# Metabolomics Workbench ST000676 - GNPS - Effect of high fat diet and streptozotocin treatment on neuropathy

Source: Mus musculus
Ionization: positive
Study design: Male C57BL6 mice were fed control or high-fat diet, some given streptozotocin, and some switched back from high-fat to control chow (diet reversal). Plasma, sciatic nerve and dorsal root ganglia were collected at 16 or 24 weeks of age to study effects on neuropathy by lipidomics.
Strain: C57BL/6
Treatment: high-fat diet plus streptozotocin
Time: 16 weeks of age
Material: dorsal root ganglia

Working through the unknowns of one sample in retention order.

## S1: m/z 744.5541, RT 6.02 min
744.5515 100.00 = C41H79NO8P+ precursor
601.5191 21.94 = C39H69O4+
184.0737 18.60 = C5H15NO4P+
685.4207 4.85
603.5317 4.14
727.5251 1.94 = C41H76O8P+
547.4715 1.61 = C35H63O4+
726.5757 1.56
311.2579 1.42 = C19H35O3+
742.1791 0.81
565.4825 0.70
546.5161 0.61
339.2920 0.52
Annotation: Ion formula probably C41H79NO8P+. Class: Glycerophospholipids. Estimated probability 0.77.

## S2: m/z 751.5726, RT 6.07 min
751.5703 100.00 = C41H81N2NaO6P+ precursor
692.4960 16.47 = C38H72NNaO6P+
568.5062 11.33
578.5196 3.52
625.5142 1.00
184.0728 0.71
546.5316 0.59
478.3307 0.55
Annotation: Likely the lipid SM 36:2;O2 (C41H81N2O6P, [M+Na]+). Estimated probability 0.88.

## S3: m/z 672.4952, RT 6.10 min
672.4957 100.00 = C37H71NO7P+ precursor
285.2429 35.35 = C17H33O3+
388.2629 21.33 = C20H39NO4P+
531.4765 14.64 = C35H63O3+
509.4590 4.63
408.2516 2.42 = C19H39NO6P+
311.2600 1.70 = C19H35O3+
427.3092 1.48
413.2905 1.46
362.2477 1.16
654.4840 1.15
229.2180 1.14
290.2868 1.02
283.2245 0.84
211.2043 0.83
Annotation: Tentatively the lipid PE O-32:3 (C37H70NO7P, [M+H]+). Estimated probability 0.66.

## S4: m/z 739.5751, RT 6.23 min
739.5731 100.00 = C40H81N2NaO6P+ precursor
680.4984 25.93 = C37H72NNaO6P+
556.5055 14.26 = C35H67NNaO2+
598.4917 1.38
624.5023 1.21
534.5170 0.65
Annotation: Likely formula C40H81N2O6P ([M+Na]+, ion C40H81N2NaO6P+). Class: Sphingolipids. Estimated probability 0.88.

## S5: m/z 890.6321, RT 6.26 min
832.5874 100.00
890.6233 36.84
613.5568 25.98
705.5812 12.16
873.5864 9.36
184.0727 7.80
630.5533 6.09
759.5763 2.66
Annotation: Ion formula probably C48H90NO11S+. The selected precursor is its M+2 isotope peak.

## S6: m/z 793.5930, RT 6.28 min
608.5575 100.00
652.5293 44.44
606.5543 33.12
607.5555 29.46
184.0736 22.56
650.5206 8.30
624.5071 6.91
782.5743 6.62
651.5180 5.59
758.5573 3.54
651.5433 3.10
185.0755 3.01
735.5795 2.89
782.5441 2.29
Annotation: Ion formula probably C46H83NO7P+. The selected precursor is its M+1 isotope peak.

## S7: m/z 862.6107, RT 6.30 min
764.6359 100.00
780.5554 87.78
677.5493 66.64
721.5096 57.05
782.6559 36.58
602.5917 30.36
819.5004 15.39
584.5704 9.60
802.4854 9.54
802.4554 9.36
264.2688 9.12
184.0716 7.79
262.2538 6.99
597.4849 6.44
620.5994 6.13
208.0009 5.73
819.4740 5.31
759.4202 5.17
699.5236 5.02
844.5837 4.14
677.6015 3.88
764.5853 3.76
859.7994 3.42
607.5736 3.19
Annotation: Composition C46H88NO11S+; not identified further. This scan alone may not settle the call.

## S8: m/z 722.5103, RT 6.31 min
184.0731 100.00 = C5H15NO4P+
579.5266 84.92
185.0764 29.94
359.2593 29.10 = C23H35O3+
364.2604 21.81 = C18H39NO4P+
581.4938 17.74 = C39H65O3+
578.5238 16.09
186.0769 11.83
577.5221 9.67
705.5380 7.18
361.2746 5.64 = C23H37O3+
720.2645 4.60
362.2419 3.56
Annotation: Ion formula probably C41H73NO7P+. Class: Glycerophospholipids. Estimated probability 0.78.

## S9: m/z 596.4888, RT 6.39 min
596.4861 100.00 = C35H66NO6+ precursor
579.4625 29.59 = C35H63O6+
561.4568 28.32
309.1695 27.66 = C17H25O5+
225.1141 22.49 = C15H15NO+•
207.1020 20.50 = C12H15O3+
477.3926 8.32 = C30H53O4+
533.4547 6.90 = C34H61O4+
291.1612 6.40
165.0931 4.69
179.1091 4.30
463.3839 3.49
421.3326 2.78 = C26H45O4+
57.0725 2.31
578.5820 2.16
211.0936 1.73
209.1517 1.60
249.1485 1.49 = C15H21O3+
221.1221 1.22
137.0960 1.20 = C9H13O+
543.4396 1.19 = C35H59O4+
193.0864 1.17
151.0413 1.13
284.2914 1.06
263.1603 0.97
151.1142 0.88
195.0937 0.75
312.3453 0.74
169.0518 0.74
207.1382 0.73
235.0889 0.69
Annotation: Ion formula probably C35H66NO6+. Estimated probability 0.66.

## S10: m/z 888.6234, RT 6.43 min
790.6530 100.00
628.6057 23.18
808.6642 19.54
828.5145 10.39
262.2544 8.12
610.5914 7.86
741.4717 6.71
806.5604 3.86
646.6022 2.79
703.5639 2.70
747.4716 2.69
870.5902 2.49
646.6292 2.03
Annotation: Composition C48H90NO11S+; not identified further.

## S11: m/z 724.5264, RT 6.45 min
724.5289 100.00 = C41H75NO7P+ precursor
339.2883 23.29 = C21H39O3+
337.2740 16.67 = C21H37O3+
583.5088 16.55 = C39H67O3+
386.2461 11.30
388.2607 8.70 = C20H39NO4P+
335.2585 2.79 = C21H35O3+
390.2759 1.88 = C20H41NO4P+
462.2957 1.65 = C23H45NO6P+
706.5145 1.41 = C41H73NO6P+
460.2846 1.35 = C23H43NO6P+
Annotation: Tentatively the lipid PE O-36:5 (C41H74NO7P, [M+H]+). Estimated probability 0.64.

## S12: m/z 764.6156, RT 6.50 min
764.6137 100.00 = C42H87NO8P+ precursor
623.5032 73.67 = C34H72O7P+
579.5333 34.74 = C37H71O4+
184.0726 18.66 = C5H15NO4P+
721.4748 9.29
601.5186 4.72 = C39H69O4+
706.5375 3.99 = C38H77NO8P+
164.0098 2.50
Annotation: Tentatively the lipid PC O-34:0;O (C42H86NO8P, [M+H]+). Estimated probability 0.62.

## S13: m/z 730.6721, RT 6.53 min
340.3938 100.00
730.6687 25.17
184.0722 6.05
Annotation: Tentative formulas, best first: C47H88NO4+ (score 0.59, explains 77%). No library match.

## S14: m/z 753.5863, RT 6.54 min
753.5892 100.00 = C41H83N2NaO6P+ precursor
694.5136 25.81 = C38H74NNaO6P+
570.5226 13.96
580.5375 2.76
Annotation: Likely formula C41H83N2O6P ([M+Na]+, ion C41H83N2NaO6P+). Class: Sphingolipids. Estimated probability 0.86.

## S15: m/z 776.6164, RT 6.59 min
591.5364 100.00 = C38H71O4+
718.5779 83.11 = C40H81NO7P+
386.2777 53.32
184.0734 46.15 = C5H15NO4P+
635.5369 41.34 = C36H76O6P+
387.2807 39.43
339.2912 31.52 = C21H39O3+
385.2733 30.97
340.2929 26.66
391.2808 26.28
390.2767 21.05 = C20H41NO4P+
341.2952 14.94
392.2814 12.31
758.5402 6.83
480.3125 6.71
634.5281 5.95
510.2869 4.04
Annotation: Ion formula probably C43H87NO8P+. Estimated probability 0.59.
Structure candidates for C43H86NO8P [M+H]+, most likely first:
  CCCCCCCCCCCCCCCCCC(=O)OC(COP(=O)([O-])OCC[N+](C)(C)C)OC(=O)CCCCCCCCCCCCCCCCC: 6%
  none of these: 94%

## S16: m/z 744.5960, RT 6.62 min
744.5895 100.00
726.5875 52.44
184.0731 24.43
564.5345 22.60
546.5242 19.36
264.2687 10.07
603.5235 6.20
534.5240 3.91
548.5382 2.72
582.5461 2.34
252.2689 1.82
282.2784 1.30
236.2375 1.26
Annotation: Losses from the precursor: H2O to 726.5875, C6H12O6 to 564.5345. Tentative formulas, best first: C40H83NNaO9+ (score 0.52, explains 96%). Top candidate: [M+Na]+ of C40H83NO9. Under C40H83NNaO9+: main product ions: 726.5875 C40H81NNaO8+, 582.5461 C36H72NO4+, 564.5345 C34H71NNaO3+, 548.5382 C34H71NNaO2+, 546.5242 C34H69NNaO2+, 534.5240 C33H69NNaO2+, 264.2687 C18H34N+. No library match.
